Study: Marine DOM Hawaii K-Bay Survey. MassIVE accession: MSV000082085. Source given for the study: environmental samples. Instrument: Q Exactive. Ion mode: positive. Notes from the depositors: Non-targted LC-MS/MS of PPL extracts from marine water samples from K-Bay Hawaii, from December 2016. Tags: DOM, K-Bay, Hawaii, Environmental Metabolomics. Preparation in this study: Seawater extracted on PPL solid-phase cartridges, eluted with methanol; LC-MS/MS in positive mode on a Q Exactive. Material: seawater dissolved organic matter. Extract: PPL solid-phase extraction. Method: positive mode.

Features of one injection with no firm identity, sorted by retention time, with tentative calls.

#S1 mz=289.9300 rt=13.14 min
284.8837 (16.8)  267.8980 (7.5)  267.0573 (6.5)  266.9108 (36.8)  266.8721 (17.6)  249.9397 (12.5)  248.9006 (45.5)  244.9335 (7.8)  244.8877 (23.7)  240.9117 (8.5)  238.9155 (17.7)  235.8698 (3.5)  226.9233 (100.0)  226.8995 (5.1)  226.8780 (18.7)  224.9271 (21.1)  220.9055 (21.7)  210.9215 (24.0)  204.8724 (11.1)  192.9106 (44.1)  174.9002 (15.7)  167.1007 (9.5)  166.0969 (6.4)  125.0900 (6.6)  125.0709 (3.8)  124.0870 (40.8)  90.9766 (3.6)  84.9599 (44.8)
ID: Likely inorganic or metal-containing ion.

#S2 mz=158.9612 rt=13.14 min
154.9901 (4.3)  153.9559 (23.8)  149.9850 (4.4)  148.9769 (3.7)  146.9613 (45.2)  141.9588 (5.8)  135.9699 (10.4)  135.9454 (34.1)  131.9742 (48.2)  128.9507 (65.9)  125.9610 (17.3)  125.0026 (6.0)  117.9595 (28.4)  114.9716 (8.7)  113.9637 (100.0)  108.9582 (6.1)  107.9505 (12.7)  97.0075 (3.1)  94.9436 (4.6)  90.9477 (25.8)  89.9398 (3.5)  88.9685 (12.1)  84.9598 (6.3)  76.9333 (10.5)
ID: Likely inorganic or metal-containing ion.

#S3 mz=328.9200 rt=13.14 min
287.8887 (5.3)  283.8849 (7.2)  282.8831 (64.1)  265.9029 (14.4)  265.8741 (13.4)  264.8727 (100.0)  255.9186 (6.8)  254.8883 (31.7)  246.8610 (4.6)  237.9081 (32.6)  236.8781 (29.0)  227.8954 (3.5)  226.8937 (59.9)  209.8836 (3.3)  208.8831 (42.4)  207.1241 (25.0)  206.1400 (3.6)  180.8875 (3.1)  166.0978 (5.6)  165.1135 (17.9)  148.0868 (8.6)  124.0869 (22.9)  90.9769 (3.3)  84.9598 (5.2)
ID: Likely inorganic or metal-containing ion.

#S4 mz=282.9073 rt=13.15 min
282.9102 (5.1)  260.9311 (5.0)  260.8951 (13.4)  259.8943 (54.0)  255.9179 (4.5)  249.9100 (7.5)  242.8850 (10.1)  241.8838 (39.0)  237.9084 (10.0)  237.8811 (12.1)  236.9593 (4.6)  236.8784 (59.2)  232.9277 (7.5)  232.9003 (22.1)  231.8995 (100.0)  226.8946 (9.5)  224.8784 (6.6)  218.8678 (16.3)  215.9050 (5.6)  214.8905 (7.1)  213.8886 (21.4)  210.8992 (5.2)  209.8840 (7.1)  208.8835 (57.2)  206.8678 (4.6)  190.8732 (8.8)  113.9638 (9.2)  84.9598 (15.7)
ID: Likely inorganic or metal-containing ion.

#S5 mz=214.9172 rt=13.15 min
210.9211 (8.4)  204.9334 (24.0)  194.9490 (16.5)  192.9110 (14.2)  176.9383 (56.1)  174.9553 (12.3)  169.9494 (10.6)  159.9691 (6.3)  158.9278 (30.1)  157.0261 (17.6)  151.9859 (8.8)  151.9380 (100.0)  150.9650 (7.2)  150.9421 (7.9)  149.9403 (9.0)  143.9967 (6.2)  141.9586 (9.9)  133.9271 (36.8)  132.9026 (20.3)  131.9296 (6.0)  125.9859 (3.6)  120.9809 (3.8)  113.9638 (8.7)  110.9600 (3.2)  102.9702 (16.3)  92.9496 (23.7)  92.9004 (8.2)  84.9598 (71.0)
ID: Likely inorganic or metal-containing ion.

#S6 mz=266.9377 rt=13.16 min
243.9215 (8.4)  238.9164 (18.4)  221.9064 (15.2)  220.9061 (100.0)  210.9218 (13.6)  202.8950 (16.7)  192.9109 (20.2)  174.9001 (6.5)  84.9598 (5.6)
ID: Likely inorganic or metal-containing ion.

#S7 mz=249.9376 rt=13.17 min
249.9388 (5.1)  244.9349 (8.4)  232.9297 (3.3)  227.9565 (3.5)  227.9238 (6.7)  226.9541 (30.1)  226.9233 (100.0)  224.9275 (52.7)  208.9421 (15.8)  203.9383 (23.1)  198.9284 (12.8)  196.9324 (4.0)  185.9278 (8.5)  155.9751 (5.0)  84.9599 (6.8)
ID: Likely inorganic or metal-containing ion.

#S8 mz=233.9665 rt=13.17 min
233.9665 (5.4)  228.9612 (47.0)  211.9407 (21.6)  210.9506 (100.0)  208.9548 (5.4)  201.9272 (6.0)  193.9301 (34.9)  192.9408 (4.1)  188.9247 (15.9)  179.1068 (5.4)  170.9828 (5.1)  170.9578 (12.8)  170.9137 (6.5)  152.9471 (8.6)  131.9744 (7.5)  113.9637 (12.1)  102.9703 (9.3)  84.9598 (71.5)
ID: Likely inorganic or metal-containing ion.
